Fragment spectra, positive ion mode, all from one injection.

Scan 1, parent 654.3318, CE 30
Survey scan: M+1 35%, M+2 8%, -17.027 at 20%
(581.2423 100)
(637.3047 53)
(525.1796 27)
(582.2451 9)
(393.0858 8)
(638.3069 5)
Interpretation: [M+NH4]+ of C33H50O8P2; a weak lead is CC(C)(C)c1ccc(OP2(=O)OCC3(CO2)COP(=O)(Oc2ccc(C(C)(C)C)cc2C(C)(C)C)OC3)c(C(C)(C)C)c1 or something close to it. A better scan would help confirm this. Observed at 228 s.
Candidates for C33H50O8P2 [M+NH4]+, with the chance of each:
CC(C)(C)c1ccc(OP2(=O)OCC3(CO2)COP(=O)(Oc2ccc(C(C)(C)C)cc2C(C)(C)C)OC3)c(C(C)(C)C)c1, p=36%
CC(C)(C)c1cccc(C(C)(C)C)c1OP1(=O)OCC2(CO1)COP(=O)(Oc1c(C(C)(C)C)cccc1C(C)(C)C)OC2 (in silico), p=5%
not listed, p=59%

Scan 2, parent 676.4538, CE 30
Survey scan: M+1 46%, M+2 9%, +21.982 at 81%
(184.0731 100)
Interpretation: Tentative composition C35H67NO9P+. Observed at 229 s.

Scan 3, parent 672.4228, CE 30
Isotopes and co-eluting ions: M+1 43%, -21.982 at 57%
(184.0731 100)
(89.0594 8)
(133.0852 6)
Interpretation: Likely formula C35H62NO9P ([M+H]+, ion C35H63NO9P+). Class: Glycerophospholipids. Observed at 228 s.

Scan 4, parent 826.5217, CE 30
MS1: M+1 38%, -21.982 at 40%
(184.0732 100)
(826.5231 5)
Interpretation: Tentative composition C44H77NO11P+. Observed at 227 s.

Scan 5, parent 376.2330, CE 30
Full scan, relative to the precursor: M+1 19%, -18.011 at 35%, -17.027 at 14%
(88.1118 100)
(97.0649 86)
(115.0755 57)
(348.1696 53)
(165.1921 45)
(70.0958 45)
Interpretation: Tentative composition C18H34NO7+. A better scan would help confirm this. Observed at 229 s.

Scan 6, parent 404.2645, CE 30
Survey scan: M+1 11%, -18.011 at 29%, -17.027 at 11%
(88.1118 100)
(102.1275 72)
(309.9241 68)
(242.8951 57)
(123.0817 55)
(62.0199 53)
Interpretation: Tentative composition C20H38NO7+. A better scan would help confirm this. Observed at 229 s.

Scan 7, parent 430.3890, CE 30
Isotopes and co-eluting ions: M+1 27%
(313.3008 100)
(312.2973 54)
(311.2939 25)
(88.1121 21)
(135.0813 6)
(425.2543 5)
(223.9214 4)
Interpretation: Tentative composition C25H52NO4+. A better scan would help confirm this. Some main peaks are unassigned, so the spectrum may be mixed. Observed at 229 s.

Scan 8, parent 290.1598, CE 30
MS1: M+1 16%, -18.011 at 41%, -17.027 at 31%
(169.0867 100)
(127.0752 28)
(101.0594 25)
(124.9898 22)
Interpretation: The ion is C13H24NO6+. A better scan would help confirm this. Observed at 230 s.

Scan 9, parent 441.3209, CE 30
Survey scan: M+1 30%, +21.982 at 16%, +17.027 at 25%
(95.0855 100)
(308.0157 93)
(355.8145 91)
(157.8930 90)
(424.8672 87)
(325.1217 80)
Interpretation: The ion is C25H45O6+. This ion alone may not settle the call. Some main peaks are unassigned, so the spectrum may be mixed. Observed at 229 s.

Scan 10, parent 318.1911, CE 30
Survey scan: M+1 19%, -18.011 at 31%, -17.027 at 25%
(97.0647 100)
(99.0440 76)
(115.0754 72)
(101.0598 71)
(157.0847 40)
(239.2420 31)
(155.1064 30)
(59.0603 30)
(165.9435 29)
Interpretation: Main product ions: 115.0754 C6H11O2+, 101.0598 C5H9O2+, 99.0440 C5H7O2+, 97.0647 C6H9O+. Tentative composition C15H28NO6+. Observed at 228 s.

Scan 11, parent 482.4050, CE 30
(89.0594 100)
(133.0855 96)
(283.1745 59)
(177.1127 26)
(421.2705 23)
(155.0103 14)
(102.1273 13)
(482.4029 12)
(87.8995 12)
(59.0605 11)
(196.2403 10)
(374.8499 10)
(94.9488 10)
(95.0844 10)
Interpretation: Likely formula C25H52O7 ([M+NH4]+, ion C25H56NO7+). Class: Organooxygen compounds. A better scan would help confirm this. The spectrum may be mixed. Observed at 228 s.
Candidates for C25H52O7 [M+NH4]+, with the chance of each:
CCCCCCCCCCCCCOCCOCCOCCOCCOCCOCCO, p=22%
CCCCCCCCCCCC(C)OCCOCCOCCOCCOCCOCCO (in silico), p=6%
not listed, p=72%

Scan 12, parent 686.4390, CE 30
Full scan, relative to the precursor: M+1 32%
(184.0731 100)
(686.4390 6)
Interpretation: Tentatively the lipid PS 30:2 (C36H66NO10P, [M+H-H2O]+). Observed at 230 s.

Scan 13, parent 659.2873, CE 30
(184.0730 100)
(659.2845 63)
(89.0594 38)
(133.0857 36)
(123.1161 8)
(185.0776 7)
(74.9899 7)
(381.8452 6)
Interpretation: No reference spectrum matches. No formula scored well. Small ions: 133.0857 C6H13O3+, 123.1161 C9H15+, 89.0594 C4H9O2+. The spectrum may be mixed. Observed at 230 s.

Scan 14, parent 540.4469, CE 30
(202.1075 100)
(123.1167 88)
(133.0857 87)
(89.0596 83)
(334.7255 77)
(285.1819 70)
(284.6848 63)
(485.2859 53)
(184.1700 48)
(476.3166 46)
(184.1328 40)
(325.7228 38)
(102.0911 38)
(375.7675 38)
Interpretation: The ion is C28H62NO8+. Class: Organooxygen compounds. A better scan would help confirm this. The spectrum may be mixed. Observed at 229 s.

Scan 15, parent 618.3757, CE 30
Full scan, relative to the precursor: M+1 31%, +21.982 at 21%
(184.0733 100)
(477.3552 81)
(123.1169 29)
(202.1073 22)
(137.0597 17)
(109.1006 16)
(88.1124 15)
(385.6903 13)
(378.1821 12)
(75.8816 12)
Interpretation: Peaks explained: 477.3552 C29H49O5+, 202.1073 C9H16NO4+, 184.0733 C5H15NO4P+, 123.1169 C9H15+. Tentative composition C31H57NO9P+. Class: Glycerophospholipids. Observed at 229 s.

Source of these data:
Organism or sample type: Caenorhabditis elegans
Instrument: Thermo Orbitrap ID-X Tribrid
Genotype: osm-8(dr170) mutant
Time: day 1 adult
Method: positive mode lipidomics, C18
Material: whole worms (day 1 adults)
Medium: NGM plates with OP50, 51 mM NaCl
Sample: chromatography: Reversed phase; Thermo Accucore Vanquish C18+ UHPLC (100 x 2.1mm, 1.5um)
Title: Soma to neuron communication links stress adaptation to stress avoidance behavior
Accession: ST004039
